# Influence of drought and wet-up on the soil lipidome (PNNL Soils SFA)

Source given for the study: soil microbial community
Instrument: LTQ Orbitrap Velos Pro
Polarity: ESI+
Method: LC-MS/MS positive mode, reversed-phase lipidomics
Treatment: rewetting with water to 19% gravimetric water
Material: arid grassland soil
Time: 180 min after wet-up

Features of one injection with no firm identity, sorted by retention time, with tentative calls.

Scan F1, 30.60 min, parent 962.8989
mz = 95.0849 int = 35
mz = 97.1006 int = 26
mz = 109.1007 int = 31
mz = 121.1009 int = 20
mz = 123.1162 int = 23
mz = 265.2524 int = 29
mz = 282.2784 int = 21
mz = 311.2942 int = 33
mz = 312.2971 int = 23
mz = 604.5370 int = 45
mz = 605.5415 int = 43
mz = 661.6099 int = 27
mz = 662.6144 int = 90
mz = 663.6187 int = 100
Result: Ion formula probably C61H118NO6+. What was isolated is the M+2 isotope of that ion.

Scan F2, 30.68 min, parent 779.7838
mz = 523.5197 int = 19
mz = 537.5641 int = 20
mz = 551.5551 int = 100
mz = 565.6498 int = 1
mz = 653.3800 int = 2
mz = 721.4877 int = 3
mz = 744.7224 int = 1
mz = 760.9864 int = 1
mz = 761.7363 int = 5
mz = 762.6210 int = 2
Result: Ion formula probably C51H103O4+. This scan alone may not settle the call. Some main peaks are unassigned, so the spectrum may be mixed.

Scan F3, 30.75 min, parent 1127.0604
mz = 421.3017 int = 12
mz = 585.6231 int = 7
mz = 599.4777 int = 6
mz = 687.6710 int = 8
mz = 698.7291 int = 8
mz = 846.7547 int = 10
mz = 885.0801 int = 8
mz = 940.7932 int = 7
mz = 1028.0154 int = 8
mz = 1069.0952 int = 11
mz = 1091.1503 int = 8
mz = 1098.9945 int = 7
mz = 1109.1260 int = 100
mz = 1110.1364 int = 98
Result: Ion formula probably C73H140NO6+. This scan alone may not settle the call.

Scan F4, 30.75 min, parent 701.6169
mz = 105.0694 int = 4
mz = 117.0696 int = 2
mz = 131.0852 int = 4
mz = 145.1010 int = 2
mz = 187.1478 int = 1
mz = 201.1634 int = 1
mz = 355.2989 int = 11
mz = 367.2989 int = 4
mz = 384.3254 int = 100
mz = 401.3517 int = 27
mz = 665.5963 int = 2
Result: [M+H]+ of C44H80N2O4; a weak lead is CCCCCCC(O)CCCCCCCCCCC(=O)NCc1cccc(CNC(=O)CCCCCCCCCCC(O)CCCCCC)c1 or something close to it. Class: Fatty Acyls.
Chance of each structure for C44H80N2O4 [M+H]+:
  CCCCCCC(O)CCCCCCCCCCC(=O)NCc1cccc(CNC(=O)CCCCCCCCCCC(O)CCCCCC)c1 53%
  none of these 47%
Annotated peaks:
  m/z 355.2989 C25H39O+
  m/z 384.3254 C26H42NO+
  m/z 401.3517 C26H45N2O+

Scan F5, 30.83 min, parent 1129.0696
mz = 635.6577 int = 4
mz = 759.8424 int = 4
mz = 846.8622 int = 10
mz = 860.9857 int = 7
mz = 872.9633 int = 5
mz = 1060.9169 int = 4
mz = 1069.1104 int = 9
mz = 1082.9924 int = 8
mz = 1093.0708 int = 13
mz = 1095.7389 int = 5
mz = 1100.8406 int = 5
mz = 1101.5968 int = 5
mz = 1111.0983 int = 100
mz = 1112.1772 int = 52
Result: Ion formula probably C73H140NO6+. What was isolated is the M+2 isotope of that ion.

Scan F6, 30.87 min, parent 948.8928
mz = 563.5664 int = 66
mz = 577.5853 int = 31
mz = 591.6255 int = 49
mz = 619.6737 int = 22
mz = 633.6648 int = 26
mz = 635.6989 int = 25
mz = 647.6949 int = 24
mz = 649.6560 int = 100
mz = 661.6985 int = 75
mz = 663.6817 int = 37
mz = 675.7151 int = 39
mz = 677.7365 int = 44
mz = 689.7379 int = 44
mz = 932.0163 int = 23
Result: Ion formula probably C60H118NO6+.

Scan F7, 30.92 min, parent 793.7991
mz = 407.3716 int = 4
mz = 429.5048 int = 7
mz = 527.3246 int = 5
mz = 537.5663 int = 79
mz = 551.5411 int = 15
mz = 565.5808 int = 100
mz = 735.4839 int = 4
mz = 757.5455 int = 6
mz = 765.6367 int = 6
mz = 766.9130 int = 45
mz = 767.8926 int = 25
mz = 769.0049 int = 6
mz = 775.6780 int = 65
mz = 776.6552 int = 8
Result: Ion formula probably C52H105O4+. This scan alone may not settle the call.

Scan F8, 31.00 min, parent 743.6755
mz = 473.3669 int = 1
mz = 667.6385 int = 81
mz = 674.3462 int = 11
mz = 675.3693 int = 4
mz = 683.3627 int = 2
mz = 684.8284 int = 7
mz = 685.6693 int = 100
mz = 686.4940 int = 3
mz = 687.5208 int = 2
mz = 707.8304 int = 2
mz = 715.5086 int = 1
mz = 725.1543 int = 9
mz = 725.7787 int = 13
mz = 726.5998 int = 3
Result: Ion formula probably C49H88N2NaO+. This scan alone may not settle the call. Some main peaks are unassigned, so the spectrum may be mixed.

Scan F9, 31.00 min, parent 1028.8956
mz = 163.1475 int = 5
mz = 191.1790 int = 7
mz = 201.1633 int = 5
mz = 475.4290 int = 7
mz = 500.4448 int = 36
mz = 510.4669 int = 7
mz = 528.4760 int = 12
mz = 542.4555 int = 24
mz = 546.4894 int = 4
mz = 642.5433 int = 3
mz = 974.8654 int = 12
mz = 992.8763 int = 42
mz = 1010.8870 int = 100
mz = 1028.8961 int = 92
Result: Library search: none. No confident formula. Neutral losses: H2O to 1010.8870, 2 H2O to 992.8763, 3 H2O to 974.8654.

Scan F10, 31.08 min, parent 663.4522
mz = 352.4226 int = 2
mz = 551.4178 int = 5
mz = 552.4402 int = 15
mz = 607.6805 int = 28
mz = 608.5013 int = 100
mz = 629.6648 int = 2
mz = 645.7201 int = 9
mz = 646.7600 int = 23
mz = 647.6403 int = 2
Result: Ion formula C42H64O4P+; adduct and structure open. This scan alone may not settle the call. Some main peaks are unassigned, so the spectrum may be mixed.

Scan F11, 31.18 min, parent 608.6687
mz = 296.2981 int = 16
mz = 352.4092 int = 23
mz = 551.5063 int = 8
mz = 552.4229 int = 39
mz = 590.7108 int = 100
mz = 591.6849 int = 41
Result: Likely inorganic or metal-containing ion.

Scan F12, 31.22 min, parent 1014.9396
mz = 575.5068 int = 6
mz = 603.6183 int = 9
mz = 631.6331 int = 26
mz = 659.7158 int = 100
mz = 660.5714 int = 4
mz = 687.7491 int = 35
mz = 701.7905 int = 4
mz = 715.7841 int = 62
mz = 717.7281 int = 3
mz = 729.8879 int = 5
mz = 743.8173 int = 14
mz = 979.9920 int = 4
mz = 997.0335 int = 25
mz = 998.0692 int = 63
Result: Ion formula probably C65H124NO6+.

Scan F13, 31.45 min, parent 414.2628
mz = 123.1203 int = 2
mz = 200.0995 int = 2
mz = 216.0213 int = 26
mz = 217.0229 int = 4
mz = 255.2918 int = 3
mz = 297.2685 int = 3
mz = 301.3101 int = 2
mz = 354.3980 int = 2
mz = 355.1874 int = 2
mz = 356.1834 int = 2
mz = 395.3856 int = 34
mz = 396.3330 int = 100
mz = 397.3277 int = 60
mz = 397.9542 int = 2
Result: Ion formula C25H36NO4+; adduct and structure open. This scan alone may not settle the call. Some main peaks are unassigned, so the spectrum may be mixed.

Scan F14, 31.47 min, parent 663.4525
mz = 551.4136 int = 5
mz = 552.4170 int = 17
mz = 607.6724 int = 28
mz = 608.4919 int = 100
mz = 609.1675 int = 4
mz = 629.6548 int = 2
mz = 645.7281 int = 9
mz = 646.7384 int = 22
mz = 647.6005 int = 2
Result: Ion formula C42H64O4P+; adduct and structure open. This scan alone may not settle the call. Some main peaks are unassigned, so the spectrum may be mixed.

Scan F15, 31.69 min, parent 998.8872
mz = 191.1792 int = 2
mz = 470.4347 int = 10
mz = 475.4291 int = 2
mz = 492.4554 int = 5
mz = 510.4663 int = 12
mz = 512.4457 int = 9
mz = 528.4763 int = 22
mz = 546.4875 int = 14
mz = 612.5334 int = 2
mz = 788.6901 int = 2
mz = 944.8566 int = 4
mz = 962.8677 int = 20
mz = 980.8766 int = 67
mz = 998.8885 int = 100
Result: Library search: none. No confident formula. Neutral losses: H2O to 980.8766, 2 H2O to 962.8677.

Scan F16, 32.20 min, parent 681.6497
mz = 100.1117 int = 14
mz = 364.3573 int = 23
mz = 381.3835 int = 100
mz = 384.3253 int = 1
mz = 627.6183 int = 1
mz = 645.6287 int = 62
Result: [M+H]+ of C42H84N2O4; a weak lead is CCCCCCC(O)CCCCCCCCCCC(=O)NCCCCCCNC(=O)CCCCCCCCCCC(O)CCCCCC or something close to it.
Chance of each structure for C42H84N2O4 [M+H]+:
  CCCCCCC(O)CCCCCCCCCCC(=O)NCCCCCCNC(=O)CCCCCCCCCCC(O)CCCCCC 59%
  none of these 41%
Annotated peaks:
  m/z 100.1117 C6H14N+
  m/z 364.3573 C24H46NO+
  m/z 381.3835 C24H49N2O+
  m/z 645.6287 C42H81N2O2+ (2 H2O lost)

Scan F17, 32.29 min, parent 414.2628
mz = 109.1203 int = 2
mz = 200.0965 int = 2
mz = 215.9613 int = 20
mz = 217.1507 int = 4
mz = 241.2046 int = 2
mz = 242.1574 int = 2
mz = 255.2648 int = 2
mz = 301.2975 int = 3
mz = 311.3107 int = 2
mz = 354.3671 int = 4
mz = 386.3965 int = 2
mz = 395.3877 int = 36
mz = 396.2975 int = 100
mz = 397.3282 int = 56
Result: Ion formula C25H36NO4+; adduct and structure open. This scan alone may not settle the call. Some main peaks are unassigned, so the spectrum may be mixed.

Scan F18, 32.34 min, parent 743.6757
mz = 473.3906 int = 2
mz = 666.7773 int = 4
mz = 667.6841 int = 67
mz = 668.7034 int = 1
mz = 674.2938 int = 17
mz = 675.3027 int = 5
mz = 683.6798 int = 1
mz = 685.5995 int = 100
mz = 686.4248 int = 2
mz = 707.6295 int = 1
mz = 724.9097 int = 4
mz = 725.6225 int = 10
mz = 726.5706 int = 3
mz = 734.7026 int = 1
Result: Ion formula probably C49H88N2NaO+. This scan alone may not settle the call.
Annotated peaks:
  m/z 685.5995 C45H78N2NaO+ (C4H10 lost)

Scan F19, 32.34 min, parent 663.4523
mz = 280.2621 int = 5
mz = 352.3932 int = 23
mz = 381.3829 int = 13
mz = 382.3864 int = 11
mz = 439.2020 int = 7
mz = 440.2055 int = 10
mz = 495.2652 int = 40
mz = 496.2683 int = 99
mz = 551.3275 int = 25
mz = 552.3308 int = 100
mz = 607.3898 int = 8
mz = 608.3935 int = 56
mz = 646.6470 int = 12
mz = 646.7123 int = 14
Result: Ion formula C42H64O4P+; adduct and structure open.

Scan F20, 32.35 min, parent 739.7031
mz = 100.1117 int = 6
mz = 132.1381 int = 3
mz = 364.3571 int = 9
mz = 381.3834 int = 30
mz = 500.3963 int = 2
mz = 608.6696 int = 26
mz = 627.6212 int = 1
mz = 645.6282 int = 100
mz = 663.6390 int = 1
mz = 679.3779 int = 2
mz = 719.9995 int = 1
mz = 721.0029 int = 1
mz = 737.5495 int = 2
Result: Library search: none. Tentative formulas, best first: C49H91N2O2+ (score 0.72, explains 80%). If C49H91N2O2+: assigned ions: 645.6282 C42H81N2O2+, 608.6696 C41H86NO+, 381.3834 C24H49N2O+, 364.3571 C24H46NO+, 100.1117 C6H14N+.

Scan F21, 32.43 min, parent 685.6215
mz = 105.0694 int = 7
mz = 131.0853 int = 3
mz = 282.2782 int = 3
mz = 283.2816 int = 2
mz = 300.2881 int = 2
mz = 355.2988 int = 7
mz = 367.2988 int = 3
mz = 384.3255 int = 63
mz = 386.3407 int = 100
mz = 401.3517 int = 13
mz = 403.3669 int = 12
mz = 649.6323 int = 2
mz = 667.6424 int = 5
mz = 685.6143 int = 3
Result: Ion formula probably C44H81N2O3+.
Chance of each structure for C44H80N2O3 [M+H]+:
  CCCCCCCCCCCCCCCCCC(=O)NCc1cccc(CNC(=O)CCCCCCCCCCC(O)CCCCCC)c1 15%
  CCCCCCCCCCCCCCCCCC(=O)NCc1ccc(CNC(=O)CCCCCCCCCCC(O)CCCCCC)cc1 (in silico) 4%
  none of these 81%
Annotated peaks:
  m/z 105.0694 C8H9+
  m/z 355.2988 C25H39O+
  m/z 384.3255 C26H42NO+
  m/z 386.3407 C26H44NO+
  m/z 401.3517 C26H45N2O+
  m/z 403.3669 C26H47N2O+
  m/z 685.6143 C44H81N2O3+ (precursor)

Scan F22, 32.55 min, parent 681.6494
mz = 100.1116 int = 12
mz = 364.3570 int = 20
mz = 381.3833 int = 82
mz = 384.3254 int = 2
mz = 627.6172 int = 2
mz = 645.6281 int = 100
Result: [M+H]+ of C42H84N2O4; a weak lead is CCCCCCC(O)CCCCCCCCCCC(=O)NCCCCCCNC(=O)CCCCCCCCCCC(O)CCCCCC or something close to it. Class: Fatty Acyls.
Chance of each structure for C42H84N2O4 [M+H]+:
  CCCCCCC(O)CCCCCCCCCCC(=O)NCCCCCCNC(=O)CCCCCCCCCCC(O)CCCCCC 58%
  none of these 42%
Annotated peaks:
  m/z 100.1116 C6H14N+
  m/z 364.3570 C24H46NO+
  m/z 381.3833 C24H49N2O+
  m/z 645.6281 C42H81N2O2+ (2 H2O lost)

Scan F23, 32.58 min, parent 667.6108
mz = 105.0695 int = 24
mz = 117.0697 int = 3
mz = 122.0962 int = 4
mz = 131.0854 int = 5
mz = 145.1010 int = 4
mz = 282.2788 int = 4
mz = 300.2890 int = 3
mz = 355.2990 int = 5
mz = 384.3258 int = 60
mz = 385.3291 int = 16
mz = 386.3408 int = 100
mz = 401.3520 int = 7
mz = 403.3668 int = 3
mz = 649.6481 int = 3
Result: C44H79N2O2+; most likely C44H78N2O2 as [M+H]+. No structure assigned.
Chance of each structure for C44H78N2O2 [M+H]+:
  CCCCCCCCC=CCCCCCCCC(=O)NCc1cccc(CNC(=O)CCCCCCCCCCCCCCCCC)c1 (in silico) 11%
  CCCCCCCCC=CCCCCCCCC(=O)NCc1ccc(CNC(=O)CCCCCCCCCCCCCCCCC)cc1 (in silico) 6%
  none of these 83%
Annotated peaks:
  m/z 105.0695 C8H9+
  m/z 122.0962 C8H12N+
  m/z 131.0854 C10H11+
  m/z 355.2990 C25H39O+
  m/z 384.3258 C26H42NO+
  m/z 386.3408 C26H44NO+
  m/z 401.3520 C26H45N2O+

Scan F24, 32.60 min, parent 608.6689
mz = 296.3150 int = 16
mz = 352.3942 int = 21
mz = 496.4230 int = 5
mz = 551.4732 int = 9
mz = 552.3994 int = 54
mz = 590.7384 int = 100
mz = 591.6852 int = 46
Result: Likely inorganic or metal-containing ion. This scan alone may not settle the call.

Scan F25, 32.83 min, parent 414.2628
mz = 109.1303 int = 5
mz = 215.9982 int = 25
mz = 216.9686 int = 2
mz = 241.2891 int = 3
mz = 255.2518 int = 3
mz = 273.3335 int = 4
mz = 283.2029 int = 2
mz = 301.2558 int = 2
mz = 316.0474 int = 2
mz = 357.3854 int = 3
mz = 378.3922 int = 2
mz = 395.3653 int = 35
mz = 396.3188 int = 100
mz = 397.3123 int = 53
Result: Ion formula C25H36NO4+; adduct and structure open. This scan alone may not settle the call. Some main peaks are unassigned, so the spectrum may be mixed.

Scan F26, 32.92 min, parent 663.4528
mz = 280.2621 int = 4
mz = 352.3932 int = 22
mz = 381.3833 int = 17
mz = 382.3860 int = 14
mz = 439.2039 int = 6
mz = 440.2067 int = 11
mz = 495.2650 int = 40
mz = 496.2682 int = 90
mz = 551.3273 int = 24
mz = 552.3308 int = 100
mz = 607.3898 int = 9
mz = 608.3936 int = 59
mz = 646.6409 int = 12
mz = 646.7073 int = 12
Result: Ion formula C42H64O4P+; adduct and structure open.

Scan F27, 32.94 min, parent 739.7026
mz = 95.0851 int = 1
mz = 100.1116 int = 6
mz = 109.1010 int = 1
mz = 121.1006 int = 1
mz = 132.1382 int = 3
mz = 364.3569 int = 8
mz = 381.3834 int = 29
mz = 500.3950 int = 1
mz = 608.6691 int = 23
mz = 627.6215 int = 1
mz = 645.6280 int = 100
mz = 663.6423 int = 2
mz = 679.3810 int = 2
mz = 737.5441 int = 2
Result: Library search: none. Tentative formulas, best first: C49H91N2O2+ (score 0.43, explains 84%). Small ions: 100.1116 C6H14N+.

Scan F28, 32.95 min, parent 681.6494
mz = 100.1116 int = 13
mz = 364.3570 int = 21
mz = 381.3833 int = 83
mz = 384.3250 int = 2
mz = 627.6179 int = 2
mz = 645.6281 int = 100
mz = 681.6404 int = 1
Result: [M+H]+ of C42H84N2O4; a weak lead is CCCCCCC(O)CCCCCCCCCCC(=O)NCCCCCCNC(=O)CCCCCCCCCCC(O)CCCCCC or something close to it.
Chance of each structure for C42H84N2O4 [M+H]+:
  CCCCCCC(O)CCCCCCCCCCC(=O)NCCCCCCNC(=O)CCCCCCCCCCC(O)CCCCCC 58%
  none of these 42%
Annotated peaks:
  m/z 100.1116 C6H14N+
  m/z 364.3570 C24H46NO+
  m/z 381.3833 C24H49N2O+
  m/z 645.6281 C42H81N2O2+ (2 H2O lost)
  m/z 681.6404 C42H85N2O4+ (precursor)

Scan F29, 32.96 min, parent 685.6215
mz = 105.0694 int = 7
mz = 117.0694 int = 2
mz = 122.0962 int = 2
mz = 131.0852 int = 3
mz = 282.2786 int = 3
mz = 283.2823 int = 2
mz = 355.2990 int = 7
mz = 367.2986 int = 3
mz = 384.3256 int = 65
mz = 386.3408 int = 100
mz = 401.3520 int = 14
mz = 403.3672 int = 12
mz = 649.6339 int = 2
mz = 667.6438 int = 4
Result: Ion formula probably C44H81N2O3+.
Chance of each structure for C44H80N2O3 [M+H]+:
  CCCCCCCCCCCCCCCCCC(=O)NCc1cccc(CNC(=O)CCCCCCCCCCC(O)CCCCCC)c1 15%
  CCCCCCCCCCCCCCCCCC(=O)NCc1ccc(CNC(=O)CCCCCCCCCCC(O)CCCCCC)cc1 (in silico) 4%
  none of these 81%
Annotated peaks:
  m/z 105.0694 C8H9+
  m/z 355.2990 C25H39O+
  m/z 384.3256 C26H42NO+
  m/z 386.3408 C26H44NO+
  m/z 401.3520 C26H45N2O+
  m/z 403.3672 C26H47N2O+
